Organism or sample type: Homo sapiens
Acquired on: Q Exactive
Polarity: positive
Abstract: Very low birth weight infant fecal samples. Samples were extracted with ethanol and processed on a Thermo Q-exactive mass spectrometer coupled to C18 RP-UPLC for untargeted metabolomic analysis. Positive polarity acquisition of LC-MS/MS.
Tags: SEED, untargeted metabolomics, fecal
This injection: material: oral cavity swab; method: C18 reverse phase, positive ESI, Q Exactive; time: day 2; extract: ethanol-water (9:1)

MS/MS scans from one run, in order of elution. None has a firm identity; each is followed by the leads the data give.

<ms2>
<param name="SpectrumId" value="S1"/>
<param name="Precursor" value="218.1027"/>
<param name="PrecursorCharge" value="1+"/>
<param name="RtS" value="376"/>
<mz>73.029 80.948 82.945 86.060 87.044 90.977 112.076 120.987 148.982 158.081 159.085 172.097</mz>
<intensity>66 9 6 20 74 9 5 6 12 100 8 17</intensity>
<ann>"C3H5O2+" "" "" "C4H8NO+" "C4H7O2+" "" "C6H10NO+" "" "" "C7H12NO3+ (loss of C2H4O2)" "" "C8H14NO3+ (loss of CH2O2)"</ann>
</ms2>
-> C9H16NO5+; most likely C9H15NO5 as [M+H]+. No structure assigned.
Possible structures for C9H15NO5 [M+H]+ (probability): 2-[2-acetyloxyethyl(formyl)amino]ethyl acetate, CC(=O)OCCN(C=O)CCOC(C)=O 11%; not listed 89%

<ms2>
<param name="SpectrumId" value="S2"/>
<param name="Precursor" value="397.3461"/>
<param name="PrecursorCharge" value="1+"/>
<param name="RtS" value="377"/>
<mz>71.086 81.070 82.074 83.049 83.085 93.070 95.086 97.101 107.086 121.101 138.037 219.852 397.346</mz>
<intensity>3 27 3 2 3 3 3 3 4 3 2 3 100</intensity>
<ann>"C5H11+" "C6H9+" "" "C5H7O+" "C6H11+" "C7H9+" "C7H11+" "C7H13+" "C8H11+" "" "" "" "C28H45O+ (precursor)"</ann>
</ms2>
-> C28H45O+; most likely C28H44O as [M+H]+. No structure assigned.
Possible structures (probability): campesta-3,5-dien-7-one, CC(C)C(C)CCC(C)C1CCC2C3C(=O)C=C4C=CCCC4(C)C3CCC12C as [M+H]+ 13%; CC(C)C(C)C=CC(C)C1CCC2C3CC(O)C4(O)CC(O)CCC4(C)C3CCC12C as [M+H-2H2O]+ 6%; not listed 81%

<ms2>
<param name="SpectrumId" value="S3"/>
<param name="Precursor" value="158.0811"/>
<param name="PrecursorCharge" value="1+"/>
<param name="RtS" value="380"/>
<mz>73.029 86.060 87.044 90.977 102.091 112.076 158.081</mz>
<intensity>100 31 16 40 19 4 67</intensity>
<ann>"C3H5O2+ (loss of C4H7NO)" "C4H8NO+ (loss of C3H4O2)" "C4H7O2+ (loss of C3H5NO)" "" "C5H12NO+ (loss of C2O2)" "C6H10NO+ (loss of CH2O2)" "C7H12NO3+ (precursor)"</ann>
</ms2>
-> Ion formula probably C7H12NO3+.

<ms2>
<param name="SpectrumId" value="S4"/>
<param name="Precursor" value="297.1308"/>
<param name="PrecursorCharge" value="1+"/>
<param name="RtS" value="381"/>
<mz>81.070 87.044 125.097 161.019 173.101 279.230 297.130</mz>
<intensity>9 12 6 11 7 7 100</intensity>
<ann>"C6H9+" "C4H7O2+" "" "" "" "" "C13H22NaO6+ (precursor)"</ann>
</ms2>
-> Ion formula probably C13H22NaO6+. This spectrum alone may not be enough to confirm it.

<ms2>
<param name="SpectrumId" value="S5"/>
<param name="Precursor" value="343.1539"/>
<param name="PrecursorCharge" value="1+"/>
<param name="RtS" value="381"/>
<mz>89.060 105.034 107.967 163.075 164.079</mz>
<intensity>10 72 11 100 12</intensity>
<ann>"" "C7H5O+" "" "C10H11O2+" ""</ann>
</ms2>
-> Tentatively Di(propylene glycol) dibenzoate, CC(COCC(C)OC(=O)c1ccccc1)OC(=O)c1ccccc1 (C20H22O5, [M+H]+). Class: Benzene and substituted derivatives.
Possible structures for C20H22O5 [M+H]+ (probability): Di(propylene glycol) dibenzoate, CC(COCC(C)OC(=O)c1ccccc1)OC(=O)c1ccccc1 60%; 2-(2-benzoyloxypropoxy)propyl benzoate, CC(COC(=O)c1ccccc1)OCC(C)OC(=O)c1ccccc1 11%; 3-(3-benzoyloxypropoxy)propyl benzoate, O=C(OCCCOCCCOC(=O)c1ccccc1)c1ccccc1 10%; 2-(1-benzoyloxypropan-2-yloxy)propyl benzoate, CC(COC(=O)c1ccccc1)OC(C)COC(=O)c1ccccc1 9%; not listed 10%

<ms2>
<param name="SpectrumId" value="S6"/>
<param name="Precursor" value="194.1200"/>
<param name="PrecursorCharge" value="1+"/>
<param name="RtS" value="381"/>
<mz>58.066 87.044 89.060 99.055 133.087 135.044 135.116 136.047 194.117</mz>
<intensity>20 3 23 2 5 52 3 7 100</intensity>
<ann>"C3H8N+" "C4H7O2+" "" "" "" "C8H7O2+ (loss of C3H9N)" "C10H15+ (loss of CHNO2)" "" "C11H16NO2+ (precursor)"</ann>
</ms2>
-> C11H16NO2+; most likely C11H15NO2 as [M+H]+. No structure assigned.
Possible structures for C11H15NO2 [M+H]+ (probability): Butyl 4-aminobenzoate, CCCCOC(=O)c1ccc(N)cc1 20%; pentyl pyridine-4-carboxylate, CCCCCOC(=O)c1ccncc1 4%; not listed 76%

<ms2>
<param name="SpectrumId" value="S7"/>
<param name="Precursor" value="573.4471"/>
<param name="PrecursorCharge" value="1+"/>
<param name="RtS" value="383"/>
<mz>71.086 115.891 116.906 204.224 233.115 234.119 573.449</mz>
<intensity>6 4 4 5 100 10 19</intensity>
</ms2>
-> Ion formula probably C36H61O5+. A better scan would help confirm this. Much of the strong signal is not assigned to this ion.

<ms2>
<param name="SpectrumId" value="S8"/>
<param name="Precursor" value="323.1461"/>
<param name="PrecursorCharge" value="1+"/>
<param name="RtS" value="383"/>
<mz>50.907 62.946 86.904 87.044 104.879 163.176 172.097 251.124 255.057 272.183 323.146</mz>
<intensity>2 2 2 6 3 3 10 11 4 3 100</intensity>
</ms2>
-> Ion formula probably C15H24NaO6+. A better scan would help confirm this.

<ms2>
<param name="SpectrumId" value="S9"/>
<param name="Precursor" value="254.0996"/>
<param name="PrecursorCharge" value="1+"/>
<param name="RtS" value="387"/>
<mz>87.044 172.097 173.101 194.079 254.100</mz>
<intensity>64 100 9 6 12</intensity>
<ann>"C4H7O2+" "C8H14NO3+ (loss of C2H3NaO2)" "" "C8H13NNaO3+ (loss of C2H4O2)" "C10H17NNaO5+ (precursor)"</ann>
</ms2>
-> Tentatively 2-[acetyl(2-acetyloxyethyl)amino]ethyl acetate, CC(=O)OCCN(CCOC(C)=O)C(C)=O (C10H17NO5, [M+Na]+).
Possible structures for C10H17NO5 [M+Na]+ (probability): 2-[acetyl(2-acetyloxyethyl)amino]ethyl acetate, CC(=O)OCCN(CCOC(C)=O)C(C)=O 65%; not listed 35%

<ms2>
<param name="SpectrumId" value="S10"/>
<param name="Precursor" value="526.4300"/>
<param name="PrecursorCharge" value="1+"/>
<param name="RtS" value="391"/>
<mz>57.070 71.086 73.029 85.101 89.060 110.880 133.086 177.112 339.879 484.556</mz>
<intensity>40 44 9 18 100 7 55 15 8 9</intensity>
<ann>"C4H9+" "C5H11+" "C3H5O2+" "C6H13+" "" "" "" "" "" ""</ann>
</ms2>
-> [M+NH4]+ of C27H56O8; a weak lead is CCCCCCCCCCCCCOCCOCCOCCOCCOCCOCCOCCO or something close to it.
Possible structures for C27H56O8 [M+NH4]+ (probability): CCCCCCCCCCCCCOCCOCCOCCOCCOCCOCCOCCO 70%; CC(C)CCCCCCCCCCOCCOCCOCCOCCOCCOCCOCCO 4%; not listed 26%

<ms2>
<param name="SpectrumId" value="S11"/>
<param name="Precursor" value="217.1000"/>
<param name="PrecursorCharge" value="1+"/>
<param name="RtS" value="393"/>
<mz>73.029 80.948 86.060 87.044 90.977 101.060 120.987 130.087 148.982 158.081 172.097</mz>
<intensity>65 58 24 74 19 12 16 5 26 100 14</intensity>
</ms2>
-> Fragments with one fitting formula: 87.044 C4H7O2+, 86.060 C4H8NO+, 73.029 C3H5O2+. No formula scored well. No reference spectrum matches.

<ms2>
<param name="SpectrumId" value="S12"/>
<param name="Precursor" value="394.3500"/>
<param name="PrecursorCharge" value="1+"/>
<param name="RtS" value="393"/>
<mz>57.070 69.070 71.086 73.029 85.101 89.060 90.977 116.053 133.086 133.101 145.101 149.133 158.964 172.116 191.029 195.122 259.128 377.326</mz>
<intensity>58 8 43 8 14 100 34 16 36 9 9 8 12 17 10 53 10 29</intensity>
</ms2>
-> Fragments with one fitting formula: 149.133 C11H17+, 145.101 C11H13+, 133.101 C10H13+, 89.060 C4H9O2+, 85.101 C6H13+, 73.029 C3H5O2+, 71.086 C5H11+, 69.070 C5H9+, 57.070 C4H9+. Possible markers: 89.060 (polyethylene glycol unit). No formula scored well. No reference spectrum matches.

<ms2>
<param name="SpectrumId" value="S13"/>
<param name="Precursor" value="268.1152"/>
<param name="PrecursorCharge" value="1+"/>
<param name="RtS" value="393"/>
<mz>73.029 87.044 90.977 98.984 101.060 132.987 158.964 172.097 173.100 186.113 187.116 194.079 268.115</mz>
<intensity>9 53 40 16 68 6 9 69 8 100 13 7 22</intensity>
<ann>"C3H5O2+" "C4H7O2+" "" "" "C5H9O2+" "" "" "C8H14NO3+ (loss of C3H5NaO2)" "" "C9H16NO3+ (loss of C2H3NaO2)" "" "C8H13NNaO3+ (loss of C3H6O2)" "C11H19NNaO5+ (precursor)"</ann>
</ms2>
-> C11H19NNaO5+; most likely C11H19NO5 as [M+Na]+. No structure assigned. This ion alone may not settle the call.

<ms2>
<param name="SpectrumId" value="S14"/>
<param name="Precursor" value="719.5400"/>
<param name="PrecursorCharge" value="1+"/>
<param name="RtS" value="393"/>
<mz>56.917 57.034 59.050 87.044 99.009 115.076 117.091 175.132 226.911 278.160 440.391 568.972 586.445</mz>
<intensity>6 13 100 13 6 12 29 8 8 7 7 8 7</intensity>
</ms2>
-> Fragments with one fitting formula: 115.076 C6H11O2+, 87.044 C4H7O2+, 59.050 C3H7O+, 57.034 C3H5O+. No formula scored well. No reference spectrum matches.

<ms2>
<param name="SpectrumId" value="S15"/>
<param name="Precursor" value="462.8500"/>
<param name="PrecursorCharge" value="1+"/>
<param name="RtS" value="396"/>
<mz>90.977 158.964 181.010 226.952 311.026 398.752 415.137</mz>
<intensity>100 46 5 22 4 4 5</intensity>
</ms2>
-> Reads as salt cluster ion (C4H8O10Cl2Na6K+).
